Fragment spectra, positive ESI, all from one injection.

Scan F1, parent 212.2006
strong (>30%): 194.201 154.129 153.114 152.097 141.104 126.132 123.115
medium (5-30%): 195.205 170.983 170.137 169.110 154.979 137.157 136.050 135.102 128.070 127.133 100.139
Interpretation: Ion formula probably C13H26NO+. Much of the strong signal is not assigned to this ion. RT = 29.6 min

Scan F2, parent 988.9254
strong (>30%): 689.669 603.559 [C39H73NO3+•]
medium (5-30%): 971.921 [C63H121NO5+•] 717.661 [C46H87NO4+•] 715.683 687.671 605.589 577.524 575.511
weak (<5%): 953.897 661.653 633.739 579.556
Interpretation: The ion is C63H122NO6+. This scan alone may not settle the call. Estimated probability 0.98. RT = 29.7 min

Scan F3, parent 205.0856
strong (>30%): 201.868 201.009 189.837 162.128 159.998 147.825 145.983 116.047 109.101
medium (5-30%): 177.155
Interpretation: Ion formula probably C12H13O3+. RT = 29.4 min

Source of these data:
Sample origin: Homo sapiens
Mass spectrometer: LTQ Orbitrap Velos
Study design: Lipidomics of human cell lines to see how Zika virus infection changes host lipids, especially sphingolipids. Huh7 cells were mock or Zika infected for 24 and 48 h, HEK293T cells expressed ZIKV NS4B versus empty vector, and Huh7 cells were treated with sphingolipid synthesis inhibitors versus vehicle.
Time: 24 h post infection
Method: positive ion mode lipidomics, LC-MS/MS
Material: cultured cells (lipid extract)
Treatment: mock infection
Strain: Huh7 cell line
Project: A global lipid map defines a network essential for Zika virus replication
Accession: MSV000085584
